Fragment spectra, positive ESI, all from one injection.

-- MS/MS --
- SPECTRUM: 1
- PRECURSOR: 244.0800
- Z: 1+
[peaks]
    70.0653   88 <C4H8N+>
    84.0808   40 <C5H10N+>
    86.0965   17 <C5H12N+>
    100.0756   15 <C5H10NO+>
    112.0752   8 <C6H10NO+>
    129.1022   20
    130.0862   15 <C6H12NO2+>
    185.0434   16
    208.0964   8
    244.0800   100 <precursor>
Interpretation: Ion formula probably C8H15NNaO6+. A better scan would help confirm this. Estimated probability 0.66. RT = 29 s.
Chance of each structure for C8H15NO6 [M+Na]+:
  N-Acetyl-D-Mannosamine, CC(=O)NC(C=O)C(O)C(O)C(O)CO 0.09
  N-acetylglucosamine, CC(=O)NC1C(O)OC(CO)C(O)C1O 0.04
  not listed 0.87

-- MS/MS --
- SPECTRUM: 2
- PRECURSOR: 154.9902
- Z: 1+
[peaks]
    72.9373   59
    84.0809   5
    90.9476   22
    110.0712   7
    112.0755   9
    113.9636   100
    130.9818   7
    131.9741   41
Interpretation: Reads as inorganic or metal-containing ion. Estimated probability 0.80. RT = 30 s

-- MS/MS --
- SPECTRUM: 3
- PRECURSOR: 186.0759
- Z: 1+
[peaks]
    70.0654   64 <C4H8N+>
    72.0812   38 <C4H10N+>
    86.0965   85 <C5H12N+ loss of C3O4>
    126.0549   58 <C6H8NO2+ loss of C2H4O2>
    129.1020   48
    138.0549   100 <C7H8NO2+ loss of CH4O2>
    140.0707   56 <C7H10NO2+ loss of CH2O2>
    144.0657   76 <C6H10NO3+ loss of C2H2O>
    167.0534   78
    186.0768   55 <precursor>
Interpretation: [M+H-2H2O]+ of C8H15NO6; best candidate, uncertain: N-acetylglucosamine, CC(=O)NC1C(O)OC(CO)C(O)C1O. Estimated probability 0.58. RT = 24 s.
Chance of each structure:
  N-acetylglucosamine, CC(=O)NC1C(O)OC(CO)C(O)C1O as [M+H-2H2O]+ 0.58
  CC(=O)NC1C2OCC(O2)C(O)C1O as [M+H-H2O]+ 0.06
  N-Acetyl-D-Mannosamine, CC(=O)NC(C=O)C(O)C(O)C(O)CO as [M+H-2H2O]+ 0.04
  CC(=O)NC1=CC(O)C(CO)OC1O as [M+H-H2O]+ 0.04
  not listed 0.28

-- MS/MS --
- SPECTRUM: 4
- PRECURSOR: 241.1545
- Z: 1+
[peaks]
    70.0655   6 <C4H8N+>
    71.0252   3
    72.0811   3 <C4H10N+>
    84.0442   11 <C4H6NO+>
    84.0810   20 <C5H10N+>
    129.1022   7 <C6H13N2O+>
    224.0924   6
    241.1547   100 <precursor>
Interpretation: Ion formula probably C12H21N2O3+. A better scan would help confirm this. Estimated probability 0.77. RT = 25 s

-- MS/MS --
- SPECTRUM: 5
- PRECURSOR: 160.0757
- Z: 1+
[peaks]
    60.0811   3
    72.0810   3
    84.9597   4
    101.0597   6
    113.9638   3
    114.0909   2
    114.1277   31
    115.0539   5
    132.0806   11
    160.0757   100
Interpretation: Ion formula probably C10H10NO+. RT = 28 s

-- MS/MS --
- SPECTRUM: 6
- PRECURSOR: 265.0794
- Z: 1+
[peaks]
    70.0655   6 <C4H8N+>
    84.0807   12 <C5H10N+>
    86.0964   6 <C5H12N+>
    120.0807   7 <C8H10N+>
    139.0359   7 <C5H8NaO3+>
    149.0322   100 <C5H6N2NaO2+>
    150.0768   12 <C5H12NO4+>
    155.9808   6
    176.0160   8
    265.0791   84 <precursor>
Interpretation: [M+Na]+ of C10H14N2O5; best candidate, uncertain: Thymidine, Cc1cn(C2CC(O)C(CO)O2)c(=O)[nH]c1=O. Likely class: Pyrimidine nucleosides. Estimated probability 0.70. RT = 29 s.
Chance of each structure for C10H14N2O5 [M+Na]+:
  Thymidine, Cc1cn(C2CC(O)C(CO)O2)c(=O)[nH]c1=O 0.70
  not listed 0.30

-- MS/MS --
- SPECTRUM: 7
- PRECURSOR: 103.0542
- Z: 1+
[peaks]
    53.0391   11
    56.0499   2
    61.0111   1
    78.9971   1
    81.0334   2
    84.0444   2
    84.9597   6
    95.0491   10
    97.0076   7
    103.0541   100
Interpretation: Composition C8H7+; not identified further. A better scan would help confirm this. RT = 29 s

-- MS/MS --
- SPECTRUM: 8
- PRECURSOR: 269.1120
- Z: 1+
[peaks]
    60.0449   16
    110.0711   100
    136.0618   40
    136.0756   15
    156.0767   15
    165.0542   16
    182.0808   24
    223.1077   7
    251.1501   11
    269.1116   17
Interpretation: By mass alone: 136.0756 C8H10NO+, 136.0618 C5H6N5+, 110.0711 C5H8N3+, 60.0449 C2H6NO+. Possible markers: 136.0756 (tyrosine immonium), 136.0618 (protonated adenine), 110.0711 (histidine immonium). RT = 25 s

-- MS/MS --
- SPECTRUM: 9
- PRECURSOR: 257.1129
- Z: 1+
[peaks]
    84.0808   13 <C5H10N+>
    108.0442   43 <C6H6NO+>
    125.0708   100 <C6H9N2O+>
    140.0682   8
    150.0549   10 <C8H8NO2+>
    167.0814   40 <C8H11N2O2+ loss of C3H6O3>
    197.0918   11 <C9H13N2O3+ loss of C2H4O2>
    239.1029   11 <C11H15N2O4+ loss of H2O>
    240.0857   14 <C11H14NO5+ loss of NH3>
    257.1135   57 <precursor>
Interpretation: [M+H]+ of C11H16N2O5; best candidate, uncertain: 1-(beta-Ribofuranosyl)-1,4-dihydronicotinamide, NC(=O)C1=CN(C2OC(CO)C(O)C2O)C=CC1. Estimated probability 0.53. RT = 25 s.
Chance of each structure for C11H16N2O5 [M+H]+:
  1-(beta-Ribofuranosyl)-1,4-dihydronicotinamide, NC(=O)C1=CN(C2OC(CO)C(O)C2O)C=CC1 0.53
  O=C(NC1OC(CO)C(O)C1O)C1C=NC=CC1 0.06
  not listed 0.41

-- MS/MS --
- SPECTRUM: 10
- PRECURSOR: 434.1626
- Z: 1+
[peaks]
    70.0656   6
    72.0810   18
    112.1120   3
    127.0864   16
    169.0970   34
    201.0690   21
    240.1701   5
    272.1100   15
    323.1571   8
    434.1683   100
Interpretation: Losses from the precursor: C6H10O5 to 272.1100. By mass alone: 169.0970 C8H13N2O2+, 127.0864 C6H11N2O+, 112.1120 C7H14N+, 72.0810 C4H10N+, 70.0656 C4H8N+. Possible markers: 70.0656 (proline immonium). RT = 25 s

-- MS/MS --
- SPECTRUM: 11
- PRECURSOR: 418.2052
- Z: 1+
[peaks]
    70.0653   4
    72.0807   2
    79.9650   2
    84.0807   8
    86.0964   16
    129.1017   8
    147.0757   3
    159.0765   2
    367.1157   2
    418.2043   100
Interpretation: By mass alone: 159.0765 C6H11N2O3+, 147.0757 C5H11N2O3+, 86.0964 C5H12N+, 84.0807 C5H10N+, 72.0807 C4H10N+, 70.0653 C4H8N+. Possible markers: 86.0964 (leucine or isoleucine immonium), 84.0807 (lysine or pipecolate immonium), 70.0653 (proline immonium). RT = 27 s

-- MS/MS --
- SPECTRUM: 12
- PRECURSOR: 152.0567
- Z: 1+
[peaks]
    56.9652   1
    110.0348   18 <C4H4N3O+ loss of CH2N2>
    111.9681   3
    128.0453   6
    128.9863   1
    129.9860   1
    134.0602   5
    135.0300   5 <C5H3N4O+ loss of NH3>
    136.0141   1
    152.0567   100 <precursor>
Interpretation: Composition C5H6N5O+; not identified further. Likely class: Imidazopyrimidines. A better scan would help confirm this. Estimated probability 0.98. RT = 29 s

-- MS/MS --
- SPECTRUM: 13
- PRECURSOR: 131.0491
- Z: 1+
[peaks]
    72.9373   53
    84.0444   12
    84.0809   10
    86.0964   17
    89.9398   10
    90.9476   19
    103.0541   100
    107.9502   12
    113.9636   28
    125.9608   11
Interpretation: Losses from the precursor: CO to 103.0541. By mass alone: 103.0541 C8H7+, 84.0809 C5H10N+. RT = 30 s

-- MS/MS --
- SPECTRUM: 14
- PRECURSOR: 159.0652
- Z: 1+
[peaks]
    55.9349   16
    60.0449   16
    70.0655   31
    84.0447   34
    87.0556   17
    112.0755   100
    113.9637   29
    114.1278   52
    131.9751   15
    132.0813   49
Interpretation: By mass alone: 87.0556 C3H7N2O+, 84.0447 C4H6NO+. Possible markers: 84.0447 (glutamate or glutamine fragment). RT = 30 s

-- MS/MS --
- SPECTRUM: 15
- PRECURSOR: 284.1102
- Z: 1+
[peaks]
    70.0653   9 <C4H8N+>
    74.0602   31 <C3H8NO+>
    84.0808   23 <C5H10N+>
    86.0963   8 <C5H12N+>
    110.0711   10
    129.1022   10
    136.0759   8 <C8H10NO+>
    185.0423   8 <C6H10NaO5+ loss of C5H9NO>
    194.0784   12 <C8H13NNaO3+ loss of C3H6O3>
    284.1100   100 <precursor>
Interpretation: Ion formula probably C11H19NNaO6+. This ion alone may not settle the call. Estimated probability 0.88. RT = 31 s

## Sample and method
Organism or sample type: Rattus
Acquired on: Q Exactive
Study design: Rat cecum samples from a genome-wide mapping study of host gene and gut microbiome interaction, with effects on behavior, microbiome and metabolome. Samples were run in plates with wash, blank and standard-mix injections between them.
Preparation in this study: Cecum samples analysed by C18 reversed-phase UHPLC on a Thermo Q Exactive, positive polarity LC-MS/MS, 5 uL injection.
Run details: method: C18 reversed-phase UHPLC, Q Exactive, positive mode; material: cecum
Data set: SEED - Rat Cecum
Repository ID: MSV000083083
